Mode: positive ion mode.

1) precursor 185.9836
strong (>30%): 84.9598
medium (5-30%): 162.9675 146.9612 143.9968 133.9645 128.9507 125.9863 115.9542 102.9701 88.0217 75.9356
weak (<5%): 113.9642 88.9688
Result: Likely inorganic or metal-containing ion. RT = 0.3 min

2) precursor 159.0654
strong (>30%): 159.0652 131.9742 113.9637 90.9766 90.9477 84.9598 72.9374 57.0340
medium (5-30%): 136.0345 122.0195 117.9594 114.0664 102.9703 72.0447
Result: Tentative composition C7H11O4+. This spectrum alone may not be enough to confirm it. Much of the strong signal is not assigned to this ion. RT = 0.3 min

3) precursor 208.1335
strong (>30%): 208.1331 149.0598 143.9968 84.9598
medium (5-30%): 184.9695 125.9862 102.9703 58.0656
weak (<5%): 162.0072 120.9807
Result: Neutral losses: C3H9N to 149.0598. Tentative composition C12H18NO2+. Much of the strong signal is not assigned to this ion. RT = 0.3 min

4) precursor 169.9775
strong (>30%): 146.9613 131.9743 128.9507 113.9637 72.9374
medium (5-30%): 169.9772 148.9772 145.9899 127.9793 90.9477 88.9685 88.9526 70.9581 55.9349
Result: Likely inorganic or metal-containing ion. RT = 0.3 min

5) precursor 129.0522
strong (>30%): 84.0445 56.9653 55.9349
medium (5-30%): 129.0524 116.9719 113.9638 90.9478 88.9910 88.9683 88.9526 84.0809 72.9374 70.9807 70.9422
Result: Low-mass fragments fit 84.0445 C4H6NO+. Commonly read as 84.0445 (glutamate or glutamine fragment), though other structures fit. RT = 0.3 min

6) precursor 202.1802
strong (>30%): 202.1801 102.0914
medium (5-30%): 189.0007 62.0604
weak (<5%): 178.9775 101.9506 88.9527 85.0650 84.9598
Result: Main product ions: 102.0914 C5H12NO+, 85.0650 C5H9O+, 62.0604 C2H8NO+. [M+H]+ of C11H23NO2; a weak lead is 4-Hydroxy-1-(2-hydroxyethyl)-2,2,6,6-tetramethylpiperidine, CC1(C)CC(O)CC(C)(C)N1CCO or something close to it. RT = 0.3 min.
Possible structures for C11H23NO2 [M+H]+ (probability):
4-Hydroxy-1-(2-hydroxyethyl)-2,2,6,6-tetramethylpiperidine, CC1(C)CC(O)CC(C)(C)N1CCO (0.47)
1-hydroxy-2,2,6-trimethyl-6-propylpiperidin-4-ol, CCCC1(C)CC(O)CC(C)(C)N1O (0.09)
1-(2-hydroxyethyl)-2,2,5,5-tetramethylpiperidin-4-ol, CC1(C)CN(CCO)C(C)(C)CC1O (0.07)
1-(2-hydroxyethyl)-2,2,6,6-tetramethylpiperidin-3-ol, CC1(C)CCC(O)C(C)(C)N1CCO (0.04)
1-(2-hydroxyethyl)-2,2,5,6-tetramethylpiperidin-4-ol, CC1C(O)CC(C)(C)N(CCO)C1C (0.04)
other (0.29)

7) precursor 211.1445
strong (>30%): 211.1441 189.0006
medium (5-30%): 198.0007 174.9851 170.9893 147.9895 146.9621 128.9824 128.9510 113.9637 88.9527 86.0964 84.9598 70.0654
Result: Fragments: 86.0964 C5H12N+, 70.0654 C4H8N+. C11H19N2O2+; most likely C11H18N2O2 as [M+H]+. No structure assigned. Much of the strong signal is not assigned to this ion. RT = 0.3 min

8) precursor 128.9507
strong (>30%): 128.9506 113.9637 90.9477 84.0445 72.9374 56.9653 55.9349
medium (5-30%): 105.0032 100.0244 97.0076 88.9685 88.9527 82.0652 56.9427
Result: Probably not a sample metabolite as such: iron adduct ion, FeC2H3NO2+. RT = 0.4 min

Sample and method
Acquired on: Q Exactive
Method: C18 RP-UHPLC positive, Q Exactive
Run type: blank
Dataset: cheese cultures - Jan 2018
